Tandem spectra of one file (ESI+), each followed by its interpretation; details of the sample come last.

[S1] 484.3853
(89.0598 100.0) <C4H9O2+>
(133.0859 56.6) <C6H13O3+>
(85.1013 40.1) <C6H13+>
(71.0859 38.3) <C5H11+>
(57.0705 23.1) <C4H9+>
(177.1128 19.0) <C8H17O4+>
(467.3557 14.1) <C24H51O8+ (NH3 lost)>
(83.0858 4.9) <C6H11+>
(327.2000 4.6) <C14H31O8+>
(273.2430 4.1)
-> Tentatively CCCCCCCCCCOCCOCCOCCOCCOCCOCCOCCO or a related isomer (C24H50O8, [M+NH4]+). Likely class: Organooxygen compounds. Estimated probability 0.67. RT 307 s.
Chance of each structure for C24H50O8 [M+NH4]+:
- CCCCCCCCCCOCCOCCOCCOCCOCCOCCOCCO 0.67
- not listed 0.33

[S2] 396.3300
(379.3130 100.0)
(59.0497 85.7) <C3H7O+>
(89.0598 64.9) <C4H9O2+>
(133.0862 54.7) <C6H13O3+>
(57.0705 35.5) <C4H9+>
(85.1013 30.2) <C6H13+>
(71.0860 29.4) <C5H11+>
(117.0910 21.7) <C6H13O2+>
(239.1495 18.7) <C10H23O6+>
(380.3092 8.6)
(83.0858 7.4) <C6H11+>
(57.0341 6.7) <C3H5O+>
(177.1132 6.1) <C8H17O4+>
(332.9370 6.0)
(158.8857 5.8)
(220.9365 5.6)
(169.2119 5.1)
(266.7734 4.7)
(166.8564 4.6)
(84.0282 4.4)
-> Likely formula C20H42O6 ([M+NH4]+, ion C20H46NO6+). Likely class: Organooxygen compounds. Estimated probability 0.87. RT 308 s.
Chance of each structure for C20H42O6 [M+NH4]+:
- 2-[2-[2-[2-(2-decoxyethoxy)ethoxy]ethoxy]ethoxy]ethanol, CCCCCCCCCCOCCOCCOCCOCCOCCO 0.15
- CCCCCCC(C)CCOCCOCCOCCOCCOCCO 0.04
- CCCCCCCC(C)COCCOCCOCCOCCOCCO 0.03
- not listed 0.78

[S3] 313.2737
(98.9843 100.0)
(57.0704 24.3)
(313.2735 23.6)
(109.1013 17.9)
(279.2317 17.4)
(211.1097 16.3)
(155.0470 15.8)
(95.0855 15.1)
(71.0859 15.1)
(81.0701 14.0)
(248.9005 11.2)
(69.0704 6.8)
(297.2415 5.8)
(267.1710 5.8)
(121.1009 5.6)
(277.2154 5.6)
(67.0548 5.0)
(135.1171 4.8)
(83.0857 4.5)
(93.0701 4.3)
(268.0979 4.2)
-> Tentative composition C19H37O3+. Possibly formed in the source. RT 309 s.

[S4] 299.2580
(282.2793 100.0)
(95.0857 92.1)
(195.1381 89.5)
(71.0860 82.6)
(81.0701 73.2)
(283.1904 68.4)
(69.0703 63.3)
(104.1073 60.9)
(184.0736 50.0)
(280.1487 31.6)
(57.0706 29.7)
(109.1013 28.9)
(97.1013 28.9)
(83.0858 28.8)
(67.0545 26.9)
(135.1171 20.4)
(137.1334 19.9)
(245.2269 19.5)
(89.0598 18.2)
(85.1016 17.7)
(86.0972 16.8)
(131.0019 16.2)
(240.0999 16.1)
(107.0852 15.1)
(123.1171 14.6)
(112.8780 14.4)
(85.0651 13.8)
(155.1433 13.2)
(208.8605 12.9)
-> Neutral losses: 3 H2O to 245.2269. By mass alone: 137.1334 C10H17+, 123.1171 C9H15+, 109.1013 C8H13+, 97.1013 C7H13+, 95.0857 C7H11+, 89.0598 C4H9O2+, 86.0972 C5H12N+, 85.1016 C6H13+, 85.0651 C5H9O+, 83.0858 C6H11+, 81.0701 C6H9+, 71.0860 C5H11+, 69.0703 C5H9+, 67.0545 C5H7+, 57.0706 C4H9+. Often a marker: 89.0598 (polyethylene glycol unit); isomers are possible. RT 304 s.

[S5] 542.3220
(104.1071 100.0) <C5H14NO+>
(483.2496 34.9) <C23H41NaO7P+ (C3H9N lost)>
(146.9821 19.2) <C2H5NaO4P+>
(86.0966 15.7) <C5H12N+>
(542.3187 10.3) <precursor>
(484.2529 6.0)
(64.9778 4.7)
-> Likely formula C26H50NO7P ([M+Na]+, ion C26H50NNaO7P+). Likely class: Glycerophospholipids. Estimated probability 0.95. RT 306 s.

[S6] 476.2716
(433.2338 100.0) <C19H39NaO7P+ (C2H5N lost)>
(313.2751 40.7) <C19H37O3+>
(415.2222 28.6) <C19H37NaO6P+ (C2H7NO lost)>
(434.2348 24.9)
(476.2746 23.5) <precursor>
(95.0854 11.2) <C7H11+>
(57.0704 11.1) <C4H9+>
(123.1168 10.6) <C9H15+>
(195.0033 10.1) <C3H9NaO6P+>
(120.9663 8.3)
(125.0965 7.5) <C8H13O+>
(145.9972 7.2) <C2H6NNaO3P+>
(239.2378 7.1) <C16H31O+>
(89.0601 7.0) <C4H9O2+>
(81.0703 6.8) <C6H9+>
(315.8878 6.6)
(123.0807 5.9) <C8H11O+>
-> A weak lead: LPE 16:0, C21H44NO7P, [M+Na]+. Estimated probability 0.59. RT 308 s.

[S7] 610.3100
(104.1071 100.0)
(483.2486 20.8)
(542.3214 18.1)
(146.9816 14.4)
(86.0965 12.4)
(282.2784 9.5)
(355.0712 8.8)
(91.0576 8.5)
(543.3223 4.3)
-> By mass alone: 104.1071 C5H14NO+, 86.0965 C5H12N+. Often a marker: 104.1071 (choline); isomers are possible. RT 304 s.

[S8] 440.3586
(89.0599 100.0) <C4H9O2+>
(133.0860 70.8) <C6H13O3+>
(85.1014 49.2) <C6H13+>
(71.0860 40.6) <C5H11+>
(90.9767 36.4)
(177.1125 22.2) <C8H17O4+>
(57.0704 22.2) <C4H9+>
(423.3315 20.0) <C22H47O7+ (NH3 lost)>
(283.1748 14.0) <C12H27O7+>
(87.0442 8.3) <C4H7O2+>
(59.0497 8.0) <C3H7O+>
(83.0857 7.8) <C6H11+>
(158.9641 7.3)
(424.3372 6.5)
(226.9508 4.5)
(195.1227 4.4) <C8H19O5+>
(389.4721 4.2)
(99.1172 4.1) <C7H15+>
(229.2165 4.1) <C14H29O2+>
-> Tentatively CCCCCCCCCCOCCOCCOCCOCCOCCOCCO or a related isomer (C22H46O7, [M+NH4]+). Likely class: Organooxygen compounds. Estimated probability 0.62. RT 307 s.
Chance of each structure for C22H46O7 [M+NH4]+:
- CCCCCCCCCCOCCOCCOCCOCCOCCOCCO 0.62
- CC(C)CCCCCCCOCCOCCOCCOCCOCCOCCO 0.06
- not listed 0.32

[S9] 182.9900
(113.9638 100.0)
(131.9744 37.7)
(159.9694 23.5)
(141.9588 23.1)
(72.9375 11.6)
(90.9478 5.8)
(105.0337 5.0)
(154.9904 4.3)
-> Reads as inorganic or metal-containing ion. Estimated probability 0.80. RT 310 s.

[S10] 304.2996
(304.2994 100.0) <precursor>
(91.0543 55.0) <C7H7+>
(212.2375 27.9) <C14H30N+ (C7H8 lost)>
(58.0657 19.1) <C3H8N+>
(90.9767 5.0)
(213.2410 3.8)
(92.0577 3.6)
-> Tentatively Benzododecinium, CCCCCCCCCCCC[N+](C)(C)Cc1ccccc1 or a related isomer (C21H38N, [M]+). Likely class: Benzene and substituted derivatives. Estimated probability 0.67. RT 308 s.
Chance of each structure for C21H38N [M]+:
- Benzododecinium, CCCCCCCCCCCC[N+](C)(C)Cc1ccccc1 0.67
- not listed 0.33

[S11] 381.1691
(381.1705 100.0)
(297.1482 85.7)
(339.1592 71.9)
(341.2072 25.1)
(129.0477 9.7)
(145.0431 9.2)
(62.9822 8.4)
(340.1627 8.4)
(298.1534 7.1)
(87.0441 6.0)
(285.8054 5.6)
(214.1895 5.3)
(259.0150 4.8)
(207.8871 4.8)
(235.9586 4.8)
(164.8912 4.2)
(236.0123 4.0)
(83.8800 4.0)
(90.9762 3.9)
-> Neutral losses: C2H2O to 339.1592. By mass alone: 87.0441 C4H7O2+. RT 310 s.

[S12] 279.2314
(149.0236 100.0)
(95.0856 59.4) <C7H11+>
(81.0701 51.0) <C6H9+>
(67.0547 39.0) <C5H7+>
(109.1014 27.8) <C8H13+>
(57.0704 25.2) <C4H9+>
(279.2320 24.4) <precursor>
(123.1170 21.6) <C9H15+>
(137.1328 11.0) <C10H17+>
(239.0889 10.0)
(150.0273 8.5)
(96.0894 8.1)
(80.9480 7.7)
(121.1015 4.6) <C9H13+>
(93.0699 4.5) <C7H9+>
(90.9766 4.0)
-> Composition C18H31O2+; not identified further. Likely class: Fatty Acyls. Estimated probability 1.00. RT 309 s.

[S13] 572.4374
(89.0599 100.0) <C4H9O2+>
(133.0860 59.6) <C6H13O3+>
(85.1012 18.1) <C6H13+>
(71.0860 14.0) <C5H11+>
(57.0705 12.7) <C4H9+>
(177.1126 11.9) <C8H17O4+>
(87.0444 5.0) <C4H7O2+>
-> Tentatively CCCCCCCCCCOCCOCCOCCOCCOCCOCCOCCOCCOCCO or a related isomer (C28H58O10, [M+NH4]+). Likely class: Organooxygen compounds. Estimated probability 0.52. RT 312 s.
Chance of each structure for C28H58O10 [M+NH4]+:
- CCCCCCCCCCOCCOCCOCCOCCOCCOCCOCCOCCOCCO 0.52
- CC(C)CCCCCCCOCCOCCOCCOCCOCCOCCOCCOCCOCCO 0.04
- not listed 0.44

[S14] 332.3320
(332.3311 100.0) <precursor>
(149.0602 50.9)
(91.0544 50.5) <C7H7+>
(240.2687 24.7) <C16H34N+ (C7H8 lost)>
(58.0657 18.2) <C3H8N+>
(57.0705 13.5) <C4H9+>
(98.9844 12.8)
(81.0703 6.9) <C6H9+>
(85.1014 5.0) <C6H13+>
(95.0861 4.2) <C7H11+>
(313.2732 4.1)
(109.1014 3.9) <C8H13+>
(92.0581 3.5)
(135.1171 3.3) <C10H15+>
(123.1172 3.2) <C9H15+>
(310.7946 3.0)
(55.0549 2.7) <C4H7+>
(259.9990 2.7)
-> Likely Benzyl-dimethyl-tetradecylammonium, CCCCCCCCCCCCCC[N+](C)(C)Cc1ccccc1 or a close isomer (C23H42N, [M]+). Likely class: Benzene and substituted derivatives. Estimated probability 0.82. RT 303 s.
Chance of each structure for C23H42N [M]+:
- Benzyl-dimethyl-tetradecylammonium, CCCCCCCCCCCCCC[N+](C)(C)Cc1ccccc1 0.82
- not listed 0.18

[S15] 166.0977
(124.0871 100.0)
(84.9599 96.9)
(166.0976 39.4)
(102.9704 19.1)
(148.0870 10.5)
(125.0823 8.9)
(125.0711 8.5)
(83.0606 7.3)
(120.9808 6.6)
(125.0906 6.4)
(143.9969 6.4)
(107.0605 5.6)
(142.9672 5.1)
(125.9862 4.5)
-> Tentative composition C8H12N3O+. RT 307 s.

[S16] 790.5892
(59.0497 100.0) <C3H7O+>
(117.0911 35.0) <C6H13O2+>
(175.1331 13.1) <C9H19O3+>
(57.0341 6.5) <C3H5O+>
(115.0754 4.3) <C6H11O2+>
-> [M+NH4]+ of C39H80O14, probably CC(O)COC(C)COC(C)COC(C)COC(C)COC(C)COC(C)COC(C)COC(C)COC(C)COC(C)COC(C)COC(C)CO. Likely class: Organooxygen compounds. Estimated probability 0.77. RT 309 s.
Chance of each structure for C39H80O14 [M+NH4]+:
- CC(O)COC(C)COC(C)COC(C)COC(C)COC(C)COC(C)COC(C)COC(C)COC(C)COC(C)COC(C)COC(C)CO 0.77
- not listed 0.23

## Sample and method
MS platform: Q Exactive
Treatment: prebiotic diet (GOS and PDX)
Run type: medium control
Material: food
Title: ONR RatStudy
Tags: Sleep Deprivation
Accession: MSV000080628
